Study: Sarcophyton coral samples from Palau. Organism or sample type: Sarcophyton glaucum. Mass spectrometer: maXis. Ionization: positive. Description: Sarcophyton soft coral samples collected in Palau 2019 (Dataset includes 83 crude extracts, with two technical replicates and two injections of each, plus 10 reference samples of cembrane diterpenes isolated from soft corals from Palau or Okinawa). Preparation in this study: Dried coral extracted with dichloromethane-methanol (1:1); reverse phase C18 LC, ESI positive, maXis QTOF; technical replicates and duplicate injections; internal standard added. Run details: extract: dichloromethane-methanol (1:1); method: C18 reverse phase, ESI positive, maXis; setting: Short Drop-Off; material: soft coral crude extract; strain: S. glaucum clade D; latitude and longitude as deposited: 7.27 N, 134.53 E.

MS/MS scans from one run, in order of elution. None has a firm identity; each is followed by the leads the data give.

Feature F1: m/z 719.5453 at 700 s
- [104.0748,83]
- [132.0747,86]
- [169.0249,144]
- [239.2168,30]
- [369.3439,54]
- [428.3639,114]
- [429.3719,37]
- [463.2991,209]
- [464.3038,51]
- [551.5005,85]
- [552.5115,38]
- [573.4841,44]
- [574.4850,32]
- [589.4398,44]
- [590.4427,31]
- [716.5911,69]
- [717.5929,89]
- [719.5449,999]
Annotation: Low-mass fragments fit 169.0249 C6H5N2O4+.

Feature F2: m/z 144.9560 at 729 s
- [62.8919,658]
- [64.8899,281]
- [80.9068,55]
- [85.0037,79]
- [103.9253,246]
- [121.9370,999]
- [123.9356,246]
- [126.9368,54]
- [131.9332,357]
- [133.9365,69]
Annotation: Likely inorganic or metal-containing ion.

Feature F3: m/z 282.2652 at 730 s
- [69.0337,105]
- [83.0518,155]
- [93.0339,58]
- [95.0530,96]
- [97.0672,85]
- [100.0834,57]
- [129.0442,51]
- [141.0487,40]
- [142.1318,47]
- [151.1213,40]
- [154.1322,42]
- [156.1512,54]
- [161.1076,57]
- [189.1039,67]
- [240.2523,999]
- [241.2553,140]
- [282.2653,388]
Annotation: Low-mass fragments fit 69.0337 C4H5O+.

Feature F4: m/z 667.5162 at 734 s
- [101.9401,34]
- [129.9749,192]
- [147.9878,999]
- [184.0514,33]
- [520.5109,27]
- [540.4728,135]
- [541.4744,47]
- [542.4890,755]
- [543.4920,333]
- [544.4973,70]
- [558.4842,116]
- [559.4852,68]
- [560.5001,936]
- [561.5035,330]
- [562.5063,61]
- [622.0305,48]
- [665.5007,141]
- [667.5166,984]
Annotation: Formula candidates: C36H73N2NaO5P+ 0.34.

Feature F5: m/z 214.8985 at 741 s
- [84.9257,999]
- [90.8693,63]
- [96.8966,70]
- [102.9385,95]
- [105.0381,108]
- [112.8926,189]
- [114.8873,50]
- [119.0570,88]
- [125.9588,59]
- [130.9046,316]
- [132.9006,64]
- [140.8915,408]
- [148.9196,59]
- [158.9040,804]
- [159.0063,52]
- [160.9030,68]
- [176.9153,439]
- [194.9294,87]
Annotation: Likely inorganic or metal-containing ion.
